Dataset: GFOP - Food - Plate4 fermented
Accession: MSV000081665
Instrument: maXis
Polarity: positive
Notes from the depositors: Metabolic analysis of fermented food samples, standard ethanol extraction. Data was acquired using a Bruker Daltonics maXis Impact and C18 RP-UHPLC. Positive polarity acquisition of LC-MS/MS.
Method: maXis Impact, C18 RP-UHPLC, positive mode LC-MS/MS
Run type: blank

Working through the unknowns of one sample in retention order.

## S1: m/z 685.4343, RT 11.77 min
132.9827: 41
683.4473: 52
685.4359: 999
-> Best ion formula, uncertain: C42H63NaO4P+. Another ion of the same compound would help confirm this.

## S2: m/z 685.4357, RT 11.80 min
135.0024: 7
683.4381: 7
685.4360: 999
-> The ion is C42H63NaO4P+. Another ion of the same compound would help confirm this.

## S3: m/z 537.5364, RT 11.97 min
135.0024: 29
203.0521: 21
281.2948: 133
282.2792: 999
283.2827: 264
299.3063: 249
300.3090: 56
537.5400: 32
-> [M+H]+ of C34H68N2O2; a weak lead is N-[2-(hexadecanoylamino)ethyl]hexadecanamide, CCCCCCCCCCCCCCCC(=O)NCCNC(=O)CCCCCCCCCCCCCCC or something close to it.
Structure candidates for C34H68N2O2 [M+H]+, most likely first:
- N-[2-(hexadecanoylamino)ethyl]hexadecanamide, CCCCCCCCCCCCCCCC(=O)NCCNC(=O)CCCCCCCCCCCCCCC 0.68
- other 0.32

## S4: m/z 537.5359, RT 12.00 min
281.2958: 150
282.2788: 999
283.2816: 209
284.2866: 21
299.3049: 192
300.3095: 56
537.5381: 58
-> [M+H]+ of C34H68N2O2; a weak lead is N-[2-(hexadecanoylamino)ethyl]hexadecanamide, CCCCCCCCCCCCCCCC(=O)NCCNC(=O)CCCCCCCCCCCCCCC or something close to it. Class: Fatty Acyls.
Structure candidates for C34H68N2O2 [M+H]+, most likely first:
- N-[2-(hexadecanoylamino)ethyl]hexadecanamide, CCCCCCCCCCCCCCCC(=O)NCCNC(=O)CCCCCCCCCCCCCCC 0.68
- other 0.32

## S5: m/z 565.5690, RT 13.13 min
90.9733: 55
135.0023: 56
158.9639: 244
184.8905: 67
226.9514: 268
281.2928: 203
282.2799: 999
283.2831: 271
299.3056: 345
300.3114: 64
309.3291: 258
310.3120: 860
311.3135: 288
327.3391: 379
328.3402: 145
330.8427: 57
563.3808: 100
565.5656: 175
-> Ranked ion formulas (unconfirmed): C36H73N2O2+ 0.33. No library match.

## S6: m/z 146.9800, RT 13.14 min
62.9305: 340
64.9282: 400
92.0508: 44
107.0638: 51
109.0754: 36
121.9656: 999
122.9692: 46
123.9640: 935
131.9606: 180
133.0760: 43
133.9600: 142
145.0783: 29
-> Likely inorganic or metal-containing ion.

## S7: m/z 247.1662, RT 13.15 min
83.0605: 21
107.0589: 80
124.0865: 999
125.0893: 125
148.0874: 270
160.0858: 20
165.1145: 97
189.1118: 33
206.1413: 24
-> Best ion formula, uncertain: C12H19N6+.

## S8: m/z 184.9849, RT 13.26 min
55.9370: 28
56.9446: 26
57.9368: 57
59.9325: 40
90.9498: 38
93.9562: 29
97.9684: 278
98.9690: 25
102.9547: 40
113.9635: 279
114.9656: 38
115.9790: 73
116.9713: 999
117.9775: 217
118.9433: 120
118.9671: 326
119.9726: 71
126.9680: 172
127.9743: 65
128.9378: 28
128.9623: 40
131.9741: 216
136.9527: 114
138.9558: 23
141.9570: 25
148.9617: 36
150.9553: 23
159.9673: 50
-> Likely inorganic or metal-containing ion.

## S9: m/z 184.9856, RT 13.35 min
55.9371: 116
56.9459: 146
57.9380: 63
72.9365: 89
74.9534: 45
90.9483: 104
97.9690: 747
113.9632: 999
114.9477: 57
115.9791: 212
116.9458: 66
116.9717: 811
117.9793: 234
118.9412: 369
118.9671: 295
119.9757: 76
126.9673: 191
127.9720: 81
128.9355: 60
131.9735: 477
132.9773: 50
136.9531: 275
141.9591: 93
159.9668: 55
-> Likely inorganic or metal-containing ion.

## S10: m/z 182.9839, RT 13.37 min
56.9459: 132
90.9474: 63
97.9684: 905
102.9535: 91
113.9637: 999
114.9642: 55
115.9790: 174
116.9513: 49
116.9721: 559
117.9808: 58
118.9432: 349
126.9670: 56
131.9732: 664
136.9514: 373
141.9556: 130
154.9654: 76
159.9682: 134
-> Likely inorganic or metal-containing ion.

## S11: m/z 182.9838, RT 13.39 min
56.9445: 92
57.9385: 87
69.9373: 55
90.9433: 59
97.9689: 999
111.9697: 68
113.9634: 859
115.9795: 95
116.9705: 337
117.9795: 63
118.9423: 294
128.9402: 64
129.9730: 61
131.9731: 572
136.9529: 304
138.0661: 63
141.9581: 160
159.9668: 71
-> Likely inorganic or metal-containing ion.
